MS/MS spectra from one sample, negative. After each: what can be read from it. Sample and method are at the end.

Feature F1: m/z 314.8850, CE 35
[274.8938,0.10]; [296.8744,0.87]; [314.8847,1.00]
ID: Likely inorganic or metal-containing ion. Elutes at 1309 s.

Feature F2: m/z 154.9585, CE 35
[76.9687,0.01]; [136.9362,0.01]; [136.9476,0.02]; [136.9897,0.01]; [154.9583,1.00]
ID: Likely inorganic or metal-containing ion. This scan alone may not settle the call. Elutes at 1312 s.

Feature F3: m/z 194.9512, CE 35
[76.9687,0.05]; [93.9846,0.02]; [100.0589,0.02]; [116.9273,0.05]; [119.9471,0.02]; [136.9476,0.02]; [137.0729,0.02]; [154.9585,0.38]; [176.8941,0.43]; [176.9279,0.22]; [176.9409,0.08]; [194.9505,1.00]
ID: Likely inorganic or metal-containing ion. The spectrum may be mixed. Elutes at 1312 s.

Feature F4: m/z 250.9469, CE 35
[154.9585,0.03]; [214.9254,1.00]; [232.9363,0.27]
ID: Likely inorganic or metal-containing ion. Elutes at 1315 s.

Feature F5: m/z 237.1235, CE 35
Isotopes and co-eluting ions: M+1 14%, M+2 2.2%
[101.1347,0.02]; [193.1335,0.16] (C11H17N2O- loss of CO2); [234.9149,0.02]; [237.1237,1.00] (C12H17N2O3- (precursor))
ID: Best ion formula, uncertain: C12H17N2O3-. This scan alone may not settle the call. Elutes at 1316 s.

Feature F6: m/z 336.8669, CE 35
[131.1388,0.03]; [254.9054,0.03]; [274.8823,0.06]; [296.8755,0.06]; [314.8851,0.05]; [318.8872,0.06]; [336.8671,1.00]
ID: Likely inorganic or metal-containing ion. Elutes at 1319 s.

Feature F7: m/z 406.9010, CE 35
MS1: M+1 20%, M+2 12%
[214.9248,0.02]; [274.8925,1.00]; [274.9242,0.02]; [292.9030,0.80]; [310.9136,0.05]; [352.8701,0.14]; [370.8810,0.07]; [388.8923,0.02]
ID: Likely inorganic or metal-containing ion. Elutes at 1322 s.

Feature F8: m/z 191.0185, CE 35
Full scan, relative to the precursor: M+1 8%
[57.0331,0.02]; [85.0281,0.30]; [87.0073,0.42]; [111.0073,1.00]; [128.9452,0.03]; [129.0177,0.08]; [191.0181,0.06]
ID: The ion is C6H7O7-. This scan alone may not settle the call. Elutes at 1325 s.

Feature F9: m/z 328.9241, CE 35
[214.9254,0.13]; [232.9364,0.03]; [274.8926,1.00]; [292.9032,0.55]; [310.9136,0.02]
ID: Likely inorganic or metal-containing ion. Elutes at 1326 s.

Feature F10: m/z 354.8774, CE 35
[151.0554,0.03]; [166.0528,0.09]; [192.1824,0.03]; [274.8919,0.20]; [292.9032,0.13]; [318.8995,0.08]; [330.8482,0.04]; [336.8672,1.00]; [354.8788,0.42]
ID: Likely inorganic or metal-containing ion. Elutes at 1329 s.

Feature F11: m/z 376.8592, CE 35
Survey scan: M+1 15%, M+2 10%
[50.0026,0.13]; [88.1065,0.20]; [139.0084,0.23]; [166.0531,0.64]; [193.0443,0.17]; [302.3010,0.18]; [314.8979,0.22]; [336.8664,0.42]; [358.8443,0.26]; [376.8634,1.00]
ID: Likely inorganic or metal-containing ion. Elutes at 1329 s.

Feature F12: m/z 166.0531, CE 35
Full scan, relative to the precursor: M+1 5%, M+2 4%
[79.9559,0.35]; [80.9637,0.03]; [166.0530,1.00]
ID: Likely inorganic or metal-containing ion. This scan alone may not settle the call. Elutes at 1332 s.

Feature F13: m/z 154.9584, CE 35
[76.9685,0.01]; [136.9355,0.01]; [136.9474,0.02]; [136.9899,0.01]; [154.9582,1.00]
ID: Likely inorganic or metal-containing ion. This scan alone may not settle the call. Elutes at 1335 s.

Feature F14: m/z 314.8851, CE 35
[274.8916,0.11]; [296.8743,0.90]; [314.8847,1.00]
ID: Likely inorganic or metal-containing ion. Elutes at 1335 s.

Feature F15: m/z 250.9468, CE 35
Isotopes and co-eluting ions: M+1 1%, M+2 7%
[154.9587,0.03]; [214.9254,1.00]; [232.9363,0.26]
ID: Likely inorganic or metal-containing ion. Elutes at 1338 s.

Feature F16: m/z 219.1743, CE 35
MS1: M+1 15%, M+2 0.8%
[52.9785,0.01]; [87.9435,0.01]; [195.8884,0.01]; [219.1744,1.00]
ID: Best ion formula, uncertain: C15H23O-. Elutes at 1339 s.

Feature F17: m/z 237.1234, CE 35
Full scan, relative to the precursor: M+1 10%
[149.8190,0.02]; [193.1336,0.12] (C11H17N2O- loss of CO2); [237.1239,1.00] (C12H17N2O3- (precursor))
ID: Best ion formula, uncertain: C12H17N2O3-. This scan alone may not settle the call. Elutes at 1342 s.

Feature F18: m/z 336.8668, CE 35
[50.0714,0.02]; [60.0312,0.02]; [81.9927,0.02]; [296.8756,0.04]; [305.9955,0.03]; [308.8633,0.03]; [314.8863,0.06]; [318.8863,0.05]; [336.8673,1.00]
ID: Likely inorganic or metal-containing ion. This scan alone may not settle the call. Elutes at 1345 s.

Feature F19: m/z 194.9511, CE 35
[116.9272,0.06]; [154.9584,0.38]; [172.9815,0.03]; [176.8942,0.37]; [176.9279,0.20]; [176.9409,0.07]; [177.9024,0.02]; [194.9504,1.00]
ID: Likely inorganic or metal-containing ion. The spectrum may be mixed. Elutes at 1345 s.

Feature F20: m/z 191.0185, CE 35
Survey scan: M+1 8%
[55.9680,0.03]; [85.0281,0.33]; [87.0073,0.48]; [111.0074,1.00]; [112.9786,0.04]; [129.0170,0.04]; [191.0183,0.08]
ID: The ion is C6H7O7-. This scan alone may not settle the call. Elutes at 1348 s.

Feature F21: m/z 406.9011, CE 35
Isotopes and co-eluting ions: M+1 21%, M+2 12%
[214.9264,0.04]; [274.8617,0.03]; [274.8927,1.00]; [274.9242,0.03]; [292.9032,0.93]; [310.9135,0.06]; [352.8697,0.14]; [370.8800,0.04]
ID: Likely inorganic or metal-containing ion. Elutes at 1348 s.

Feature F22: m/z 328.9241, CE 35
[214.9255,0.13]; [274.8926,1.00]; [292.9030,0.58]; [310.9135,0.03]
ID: Likely inorganic or metal-containing ion. Elutes at 1352 s.

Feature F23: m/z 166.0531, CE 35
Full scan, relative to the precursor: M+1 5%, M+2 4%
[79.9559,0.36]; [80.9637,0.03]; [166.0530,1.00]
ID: Likely inorganic or metal-containing ion. This scan alone may not settle the call. Elutes at 1358 s.

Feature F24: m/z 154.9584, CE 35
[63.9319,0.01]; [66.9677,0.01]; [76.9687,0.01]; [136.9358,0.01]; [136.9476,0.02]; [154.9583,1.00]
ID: Likely inorganic or metal-containing ion. Elutes at 1358 s.

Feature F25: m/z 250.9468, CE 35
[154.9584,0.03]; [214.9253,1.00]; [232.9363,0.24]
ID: Likely inorganic or metal-containing ion. Elutes at 1362 s.

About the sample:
Organism or sample type: Mus musculus
Instrument: Thermo Q Exactive Orbitrap
Study design: Atlas of fetal mouse metabolism during mid-to-late gestation in normal and diabetic (Akita) pregnancy using 13C-glucose infusion. Fetal tissues were harvested at several embryonic days and infusion time points. This dataset covers placenta samples from wild type and Akita dams.
Material: placenta
Genotype: wild type
Method: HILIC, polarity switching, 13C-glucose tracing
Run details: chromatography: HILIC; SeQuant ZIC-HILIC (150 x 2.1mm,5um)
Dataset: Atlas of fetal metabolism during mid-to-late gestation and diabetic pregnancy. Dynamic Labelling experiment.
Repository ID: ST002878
